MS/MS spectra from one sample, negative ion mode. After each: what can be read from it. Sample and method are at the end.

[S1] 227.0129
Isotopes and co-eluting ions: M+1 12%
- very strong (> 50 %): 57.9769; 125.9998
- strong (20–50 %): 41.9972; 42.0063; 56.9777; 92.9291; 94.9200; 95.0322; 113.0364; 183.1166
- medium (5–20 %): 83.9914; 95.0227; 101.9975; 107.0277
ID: Composition C8H7N2O4S-; not identified further. This scan alone may not settle the call. It comes off at 202 s.

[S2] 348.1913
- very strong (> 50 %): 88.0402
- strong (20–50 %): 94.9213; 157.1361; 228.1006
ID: Best ion formula, uncertain: C18H26N3O4-. This scan alone may not settle the call. The spectrum may be mixed. It comes off at 203 s.
Fragment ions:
m/z 88.0402 C3H6NO2-

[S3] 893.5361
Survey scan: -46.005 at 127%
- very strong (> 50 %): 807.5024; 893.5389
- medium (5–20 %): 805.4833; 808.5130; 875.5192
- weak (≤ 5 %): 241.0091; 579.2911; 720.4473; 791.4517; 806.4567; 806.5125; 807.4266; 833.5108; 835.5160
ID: Best ion formula, uncertain: C45H82O15P-. Another ion of the same compound would help confirm this. It comes off at 203 s.
Fragment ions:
m/z 893.5389 C45H82O15P- (precursor)
m/z 807.5024 C41H76O13P-
m/z 805.4833 C41H74O13P-

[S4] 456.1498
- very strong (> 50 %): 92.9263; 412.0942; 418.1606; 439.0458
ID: Best ion formula, uncertain: C25H22N5O2S-. Some main peaks are unassigned, so the spectrum may be mixed. It comes off at 203 s.

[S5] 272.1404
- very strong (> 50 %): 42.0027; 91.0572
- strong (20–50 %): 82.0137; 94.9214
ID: Best ion formula, uncertain: C15H18N3O2-. Some main peaks are unassigned, so the spectrum may be mixed. It comes off at 206 s.

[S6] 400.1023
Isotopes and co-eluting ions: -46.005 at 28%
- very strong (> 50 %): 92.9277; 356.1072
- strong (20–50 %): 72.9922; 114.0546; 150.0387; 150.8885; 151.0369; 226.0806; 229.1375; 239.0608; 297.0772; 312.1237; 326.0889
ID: Best ion formula, uncertain: C20H18NO8-. This scan alone may not settle the call. It comes off at 206 s.

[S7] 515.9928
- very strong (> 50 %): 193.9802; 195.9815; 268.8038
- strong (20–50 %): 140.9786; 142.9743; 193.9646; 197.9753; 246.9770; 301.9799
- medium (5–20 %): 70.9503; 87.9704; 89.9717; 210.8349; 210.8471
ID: Reads as inorganic or metal-containing ion. The spectrum may be mixed. It comes off at 206 s.

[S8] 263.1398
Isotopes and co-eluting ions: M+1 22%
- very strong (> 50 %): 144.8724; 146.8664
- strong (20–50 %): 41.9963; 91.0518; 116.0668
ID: Composition C14H19N2O3-; not identified further. This scan alone may not settle the call. Some main peaks are unassigned, so the spectrum may be mixed. It comes off at 207 s.

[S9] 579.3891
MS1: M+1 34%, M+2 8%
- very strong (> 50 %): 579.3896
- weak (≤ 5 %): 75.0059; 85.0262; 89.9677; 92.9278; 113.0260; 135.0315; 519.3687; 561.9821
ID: Best ion formula, uncertain: C33H55O8-. It comes off at 207 s.

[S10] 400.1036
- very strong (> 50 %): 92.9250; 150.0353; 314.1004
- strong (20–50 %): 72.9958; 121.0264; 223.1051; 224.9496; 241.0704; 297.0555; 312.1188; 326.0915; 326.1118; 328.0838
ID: Best ion formula, uncertain: C20H18NO8-. Some main peaks are unassigned, so the spectrum may be mixed. It comes off at 208 s.

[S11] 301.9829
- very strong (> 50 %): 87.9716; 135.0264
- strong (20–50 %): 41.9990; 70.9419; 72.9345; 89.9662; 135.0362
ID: Reads as inorganic or metal-containing ion. This scan alone may not settle the call. The spectrum may be mixed. It comes off at 209 s.

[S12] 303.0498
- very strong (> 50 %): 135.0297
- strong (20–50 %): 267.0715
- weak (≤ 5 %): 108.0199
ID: [M+Cl]- of C10H12N4O5, probably Inosine, O=c1nc[nH]c2c1ncn2C1OC(CO)C(O)C1O. It comes off at 209 s.
Fragment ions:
m/z 267.0715 C10H11N4O5-
m/z 135.0297 C4H7O5-
Structure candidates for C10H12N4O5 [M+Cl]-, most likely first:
Inosine, O=c1nc[nH]c2c1ncn2C1OC(CO)C(O)C1O: 78%
something else: 22%

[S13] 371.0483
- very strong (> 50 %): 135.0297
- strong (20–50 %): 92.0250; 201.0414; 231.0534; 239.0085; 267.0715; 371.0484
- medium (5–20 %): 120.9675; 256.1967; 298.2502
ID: Candidate ion formulas, none certain: C12H11N4O10- (score 0.47, explains 77%). It comes off at 209 s.

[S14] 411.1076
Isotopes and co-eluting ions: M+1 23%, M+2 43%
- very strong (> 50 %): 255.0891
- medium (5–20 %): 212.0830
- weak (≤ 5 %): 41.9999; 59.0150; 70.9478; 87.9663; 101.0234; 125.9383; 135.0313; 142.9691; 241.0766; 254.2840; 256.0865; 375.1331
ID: [M+Cl]- of C17H20N4O6, probably Riboflavin, Cc1cc2nc3c(=O)[nH]c(=O)nc-3n(CC(O)C(O)C(O)CO)c2cc1C. Likely class: Pteridines and derivatives. It comes off at 209 s.
Fragment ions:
m/z 375.1331 C17H19N4O6-
Structure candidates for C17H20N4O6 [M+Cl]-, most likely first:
Riboflavin, Cc1cc2nc3c(=O)[nH]c(=O)nc-3n(CC(O)C(O)C(O)CO)c2cc1C: 73%
Cc1cc2nc(-c3nnco3)c(=O)n(CC(O)C(O)C(O)CO)c2cc1C: 7%
Cc1cc(CC(O)C(O)C(O)CO)c2nc3[nH]c(=O)[nH]c(=O)c3nc2c1C: 5%
Cc1cc2nc3[nH]c(=O)n(CC(O)C(O)C(O)CO)c(=O)c3nc2cc1C: 5%
Cc1cccc2c1nc1c(=O)n(C)c(=O)nc-1n2CC(O)C(O)C(O)CO: 4%
something else: 6%

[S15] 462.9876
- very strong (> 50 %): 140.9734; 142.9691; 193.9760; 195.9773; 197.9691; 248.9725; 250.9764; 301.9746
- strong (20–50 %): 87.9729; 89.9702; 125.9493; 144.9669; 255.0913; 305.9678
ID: Reads as inorganic or metal-containing ion. The spectrum may be mixed. It comes off at 209 s.

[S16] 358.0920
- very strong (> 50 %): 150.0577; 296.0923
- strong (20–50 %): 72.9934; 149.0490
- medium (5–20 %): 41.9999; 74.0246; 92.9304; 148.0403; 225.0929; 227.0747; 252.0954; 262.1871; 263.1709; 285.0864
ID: Best ion formula, uncertain: C18H16NO7-. Some main peaks are unassigned, so the spectrum may be mixed. It comes off at 210 s.

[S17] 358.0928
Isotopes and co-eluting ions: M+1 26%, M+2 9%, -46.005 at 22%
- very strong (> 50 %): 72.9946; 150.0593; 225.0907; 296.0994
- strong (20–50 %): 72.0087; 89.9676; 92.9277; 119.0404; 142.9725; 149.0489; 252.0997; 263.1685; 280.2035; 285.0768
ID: Best ion formula, uncertain: C18H16NO7-. Some main peaks are unassigned, so the spectrum may be mixed. It comes off at 211 s.

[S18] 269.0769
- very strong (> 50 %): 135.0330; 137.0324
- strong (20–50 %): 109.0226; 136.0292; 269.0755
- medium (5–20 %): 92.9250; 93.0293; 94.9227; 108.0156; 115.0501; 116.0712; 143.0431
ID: Low-mass fragments fit 116.0712 C5H10NO2-, 115.0501 C4H7N2O2-. It comes off at 212 s.

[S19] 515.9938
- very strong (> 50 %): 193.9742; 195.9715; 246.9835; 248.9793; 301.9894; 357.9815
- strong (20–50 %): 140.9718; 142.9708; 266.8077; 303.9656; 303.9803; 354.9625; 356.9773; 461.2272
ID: Reads as inorganic or metal-containing ion. It comes off at 212 s.

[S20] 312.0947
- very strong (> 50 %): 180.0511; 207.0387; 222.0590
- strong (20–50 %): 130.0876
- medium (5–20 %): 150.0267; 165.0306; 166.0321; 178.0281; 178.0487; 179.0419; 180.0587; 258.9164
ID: Composition C11H14N5O6-; not identified further. This scan alone may not settle the call. It comes off at 213 s.
Fragment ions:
m/z 165.0306 C7H5N2O3-

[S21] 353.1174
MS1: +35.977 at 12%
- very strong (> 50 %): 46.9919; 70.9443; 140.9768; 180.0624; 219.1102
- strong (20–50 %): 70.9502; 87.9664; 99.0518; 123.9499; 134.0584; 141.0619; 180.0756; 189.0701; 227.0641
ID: Best ion formula, uncertain: C16H21N2O5S-. It comes off at 213 s.
Fragment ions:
m/z 227.0641 C13H11N2S-
m/z 140.9768 C4HN2O2S-
Structure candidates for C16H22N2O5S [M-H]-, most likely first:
N-acetyl-methionyl-tyrosine, CSCCC(NC(C)=O)C(=O)NC(Cc1ccc(O)cc1)C(=O)O: 35%
something else: 65%

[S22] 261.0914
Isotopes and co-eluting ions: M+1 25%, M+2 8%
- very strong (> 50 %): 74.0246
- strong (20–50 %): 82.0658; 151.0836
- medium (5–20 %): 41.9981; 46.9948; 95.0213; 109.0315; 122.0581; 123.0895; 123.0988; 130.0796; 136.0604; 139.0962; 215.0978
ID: Candidate ion formulas, none certain: C10H17N2O4S- (score 0.58, explains 76%). The first would be C10H18N2O4S as [M-H]-. Under C10H17N2O4S-: fragments: 136.0604 C4H10NO4-, 109.0315 C3H9O2S-, 82.0658 C5H8N-, 74.0246 C2H4NO2-, 46.9948 CH3S-, 41.9981 CNO-. It comes off at 215 s.

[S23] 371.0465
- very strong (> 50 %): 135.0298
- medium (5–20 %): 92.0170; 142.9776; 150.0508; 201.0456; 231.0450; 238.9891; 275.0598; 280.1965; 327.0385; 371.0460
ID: Candidate ion formulas, none certain: C15H16ClN2O5S- (score 0.09, explains 85%). It comes off at 216 s.

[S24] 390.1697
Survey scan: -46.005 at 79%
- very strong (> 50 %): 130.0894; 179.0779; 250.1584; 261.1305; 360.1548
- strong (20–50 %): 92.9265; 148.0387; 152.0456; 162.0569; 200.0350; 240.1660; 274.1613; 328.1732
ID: Best ion formula, uncertain: C16H28N3O6S-. Another ion of the same compound would help confirm this. It comes off at 217 s.
Fragment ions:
m/z 250.1584 C10H24N3O2S-
m/z 162.0569 C9H8NO2-
m/z 152.0456 C6H6N3O2-

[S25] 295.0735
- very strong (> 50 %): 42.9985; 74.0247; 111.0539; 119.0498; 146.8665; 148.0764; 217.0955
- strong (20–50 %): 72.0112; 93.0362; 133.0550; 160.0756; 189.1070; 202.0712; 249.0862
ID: Low-mass fragments fit 74.0247 C2H4NO2-. It comes off at 218 s.

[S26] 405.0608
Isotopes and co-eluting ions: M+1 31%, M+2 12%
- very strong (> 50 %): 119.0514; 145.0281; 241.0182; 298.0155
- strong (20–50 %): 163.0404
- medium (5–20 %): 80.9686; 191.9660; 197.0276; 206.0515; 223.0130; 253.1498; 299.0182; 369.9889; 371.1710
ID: Candidate ion formulas, none certain: C14H17N2O10S- (score 0.68, explains 71%). The first would be C14H18N2O10S as [M-H]-. Under C14H17N2O10S-: main product ions: 197.0276 C9H9O3S-, 163.0404 C9H7O3-, 145.0281 C9H5O2-, 119.0514 C8H7O-. It comes off at 218 s.

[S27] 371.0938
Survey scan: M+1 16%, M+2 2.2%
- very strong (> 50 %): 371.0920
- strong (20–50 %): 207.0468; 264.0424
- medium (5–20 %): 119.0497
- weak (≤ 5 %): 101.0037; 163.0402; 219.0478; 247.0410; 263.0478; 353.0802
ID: Candidate ion formulas, none certain: C20H16FO6- (score 0.24, explains 93%). It comes off at 219 s.

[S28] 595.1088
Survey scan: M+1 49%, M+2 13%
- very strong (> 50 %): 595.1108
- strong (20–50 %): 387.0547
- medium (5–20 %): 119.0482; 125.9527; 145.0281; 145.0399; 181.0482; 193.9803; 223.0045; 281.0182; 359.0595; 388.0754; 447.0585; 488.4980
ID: Best ion formula, uncertain: C29H23O14-. Another ion of the same compound would help confirm this. It comes off at 220 s.

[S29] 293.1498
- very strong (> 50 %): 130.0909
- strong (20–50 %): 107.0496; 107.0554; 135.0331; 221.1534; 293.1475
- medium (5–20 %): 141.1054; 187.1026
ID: Best ion formula, uncertain: C15H21N2O4-. This scan alone may not settle the call. Some main peaks are unassigned, so the spectrum may be mixed. It comes off at 221 s.

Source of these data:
Species: Homo sapiens
Mass spectrometer: ABI Sciex 6600 TripleTOF
Material: Cultured cells
Genotype: wild type
Strain: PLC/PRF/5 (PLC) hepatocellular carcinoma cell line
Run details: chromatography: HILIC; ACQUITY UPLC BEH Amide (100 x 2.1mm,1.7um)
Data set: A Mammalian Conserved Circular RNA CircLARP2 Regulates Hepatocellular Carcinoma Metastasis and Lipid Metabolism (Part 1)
